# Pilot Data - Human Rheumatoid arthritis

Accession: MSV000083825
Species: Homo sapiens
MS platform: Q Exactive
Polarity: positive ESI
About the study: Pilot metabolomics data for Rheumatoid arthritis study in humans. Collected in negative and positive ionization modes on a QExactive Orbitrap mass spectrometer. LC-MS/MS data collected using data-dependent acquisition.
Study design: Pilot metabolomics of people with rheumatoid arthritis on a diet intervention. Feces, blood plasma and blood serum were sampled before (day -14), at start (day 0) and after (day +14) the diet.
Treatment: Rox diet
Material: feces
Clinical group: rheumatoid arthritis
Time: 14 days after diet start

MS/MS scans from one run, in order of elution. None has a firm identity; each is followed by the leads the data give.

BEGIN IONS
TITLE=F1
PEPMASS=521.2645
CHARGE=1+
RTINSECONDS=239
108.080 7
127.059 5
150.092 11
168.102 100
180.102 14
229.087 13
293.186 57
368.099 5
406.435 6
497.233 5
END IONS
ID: Tentative composition C30H37N2O6+. This ion alone may not settle the call. Confidence 0.54.
Fragment ions: m/z 108.080 C7H10N+ | m/z 150.092 C9H12NO+ | m/z 168.102 C9H14NO2+ | m/z 180.102 C10H14NO2+ | m/z 229.087 C14H13O3+ | m/z 293.186 C16H25N2O3+

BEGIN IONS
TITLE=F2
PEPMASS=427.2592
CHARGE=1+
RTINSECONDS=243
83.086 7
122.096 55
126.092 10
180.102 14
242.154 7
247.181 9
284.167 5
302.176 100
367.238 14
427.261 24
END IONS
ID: Tentative composition C25H35N2O4+. Confidence 0.56.
Fragment ions: m/z 83.086 C6H11+ | m/z 122.096 C8H12N+ | m/z 126.092 C7H12NO+ | m/z 180.102 C10H14NO2+ | m/z 242.154 C16H20NO+ | m/z 247.181 C15H23N2O+ | m/z 302.176 C18H24NO3+ | m/z 367.238 C23H31N2O2+ (C2H4O2 lost) | m/z 427.261 precursor

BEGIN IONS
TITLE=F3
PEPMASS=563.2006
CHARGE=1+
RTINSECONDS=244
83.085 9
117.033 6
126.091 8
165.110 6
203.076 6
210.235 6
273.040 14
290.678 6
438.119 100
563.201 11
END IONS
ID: By mass alone: 83.085 C6H11+. Candidate ion formulas, none certain: C28H32N2NaO9+, score 0.18.

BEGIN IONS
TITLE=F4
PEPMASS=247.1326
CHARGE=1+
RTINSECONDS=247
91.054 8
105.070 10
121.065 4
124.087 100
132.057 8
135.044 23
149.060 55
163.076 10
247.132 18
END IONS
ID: The ion is C15H19O3+.

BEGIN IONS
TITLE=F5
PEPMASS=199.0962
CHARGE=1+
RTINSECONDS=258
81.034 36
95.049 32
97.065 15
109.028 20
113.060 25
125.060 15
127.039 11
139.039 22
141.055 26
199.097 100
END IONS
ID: By mass alone: 127.039 C6H7O3+, 125.060 C7H9O2+, 97.065 C6H9O+, 81.034 C5H5O+.

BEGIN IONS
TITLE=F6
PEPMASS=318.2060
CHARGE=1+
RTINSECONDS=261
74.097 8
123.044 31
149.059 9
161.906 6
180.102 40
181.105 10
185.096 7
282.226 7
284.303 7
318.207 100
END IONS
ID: Tentative composition C19H28NO3+. Confidence 0.85.
Fragment ions: m/z 74.097 C4H12N+ | m/z 123.044 C7H7O2+ | m/z 149.059 C9H9O2+ | m/z 180.102 C10H14NO2+ | m/z 185.096 C13H13O+ | m/z 318.207 precursor

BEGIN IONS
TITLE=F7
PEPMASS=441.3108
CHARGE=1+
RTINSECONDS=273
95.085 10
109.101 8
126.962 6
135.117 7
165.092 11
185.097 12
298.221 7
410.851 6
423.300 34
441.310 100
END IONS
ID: Precursor loses H2O to 423.300. Candidate ion formulas, none certain: C27H41N2O3+, score 0.82. If right, neutral C27H40N2O3, [M+H]+. Under C27H41N2O3+: fragment formulas: 423.300 C27H39N2O2+, 185.097 C13H13O+, 165.092 C10H13O2+, 135.117 C10H15+, 109.101 C8H13+, 95.085 C7H11+.

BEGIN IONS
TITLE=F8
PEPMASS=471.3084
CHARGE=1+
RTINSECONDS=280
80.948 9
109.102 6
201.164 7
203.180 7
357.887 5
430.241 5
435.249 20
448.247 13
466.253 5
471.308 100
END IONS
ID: The ion is C27H44NaO5+. This ion alone may not settle the call.

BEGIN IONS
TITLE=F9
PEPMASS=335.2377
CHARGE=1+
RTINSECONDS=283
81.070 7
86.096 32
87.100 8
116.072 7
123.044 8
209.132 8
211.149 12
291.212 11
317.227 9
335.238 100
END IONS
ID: Precursor loses H2O to 317.227. By mass alone: 123.044 C7H7O2+, 86.096 C5H12N+, 81.070 C6H9+. Possible markers: 86.096 (leucine or isoleucine immonium).

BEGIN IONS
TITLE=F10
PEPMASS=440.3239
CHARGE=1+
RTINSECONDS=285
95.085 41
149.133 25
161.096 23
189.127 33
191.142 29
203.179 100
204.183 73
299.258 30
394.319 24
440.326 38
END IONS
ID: The ion is C29H43O3+. What was isolated is the M+1 isotope of that ion. Confidence 0.92.

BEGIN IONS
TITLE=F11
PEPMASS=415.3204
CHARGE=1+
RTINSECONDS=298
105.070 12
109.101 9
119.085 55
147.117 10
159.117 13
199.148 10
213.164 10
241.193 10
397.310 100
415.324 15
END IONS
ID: Tentatively trihydroxycholestanoic acid, CC(CCCC(C)C1CCC2C3C(O)CC4CC(O)CCC4(C)C3CC(O)C12C)C(=O)O or a related isomer (C27H46O5, [M+H-2H2O]+). Confidence 0.64.
Chance of each structure for C27H46O5 [M+H-2H2O]+: trihydroxycholestanoic acid, CC(CCCC(C)C1CCC2C3C(O)CC4CC(O)CCC4(C)C3CC(O)C12C)C(=O)O (0.16) | CCC1C(O)C2C(CC(O)C3(C)C(C(C)CC(C)C(=O)O)CCC23)C2(C)CCC(O)CC12 (0.03) | none of these (0.81)
Fragment ions: m/z 105.070 C8H9+ | m/z 109.101 C8H13+ | m/z 119.085 C9H11+ | m/z 147.117 C11H15+ | m/z 159.117 C12H15+ | m/z 199.148 C15H19+ | m/z 213.164 C16H21+ | m/z 397.310 C27H41O2+ (H2O lost) | m/z 415.324 precursor

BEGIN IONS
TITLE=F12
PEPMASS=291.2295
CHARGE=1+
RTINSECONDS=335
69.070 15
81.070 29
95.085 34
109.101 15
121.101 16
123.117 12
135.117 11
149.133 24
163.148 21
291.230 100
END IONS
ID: Tentative composition C17H32NaO2+. This ion alone may not settle the call. Confidence 0.89.
Fragment ions: m/z 69.070 C5H9+ | m/z 81.070 C6H9+ | m/z 95.085 C7H11+ | m/z 109.101 C8H13+ | m/z 121.101 C9H13+ | m/z 123.117 C9H15+ | m/z 135.117 C10H15+ | m/z 149.133 C11H17+ | m/z 163.148 C12H19+ | m/z 291.230 precursor

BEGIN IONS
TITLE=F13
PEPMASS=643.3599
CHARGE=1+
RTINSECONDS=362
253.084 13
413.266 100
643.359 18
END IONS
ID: Tentative composition C38H52NaO7+. Confidence 0.71.
Fragment ions: m/z 253.084 C14H14NaO3+ | m/z 413.266 C24H38NaO4+ | m/z 643.359 precursor

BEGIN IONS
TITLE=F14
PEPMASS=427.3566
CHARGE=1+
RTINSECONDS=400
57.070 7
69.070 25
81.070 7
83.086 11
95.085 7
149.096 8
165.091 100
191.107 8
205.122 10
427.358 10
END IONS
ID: C29H47O2+; most likely C29H46O2 as [M+H]+. No structure assigned. Likely class: Prenol lipids. Confidence 0.85.
Chance of each structure for C29H46O2 [M+H]+: CC(C)=CCCC(C)=CCCC(C)CCCC1(C)CCc2c(C)c(O)c(C)c(C)c2O1 (0.49) | none of these (0.51)
Fragment ions: m/z 57.070 C4H9+ | m/z 69.070 C5H9+ | m/z 81.070 C6H9+ | m/z 83.086 C6H11+ | m/z 95.085 C7H11+ | m/z 149.096 C10H13O+ | m/z 165.091 C10H13O2+ | m/z 191.107 C12H15O2+ | m/z 205.122 C13H17O2+ | m/z 427.358 precursor

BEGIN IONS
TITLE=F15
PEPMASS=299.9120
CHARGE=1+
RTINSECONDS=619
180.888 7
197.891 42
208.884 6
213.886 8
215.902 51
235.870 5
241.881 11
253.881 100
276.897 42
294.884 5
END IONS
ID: Reads as inorganic or metal-containing ion. Confidence 0.80.

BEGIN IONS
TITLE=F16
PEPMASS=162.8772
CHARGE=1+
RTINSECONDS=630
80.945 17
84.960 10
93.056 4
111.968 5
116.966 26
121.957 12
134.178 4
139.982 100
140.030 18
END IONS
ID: Reads as inorganic or metal-containing ion. Confidence 0.80.
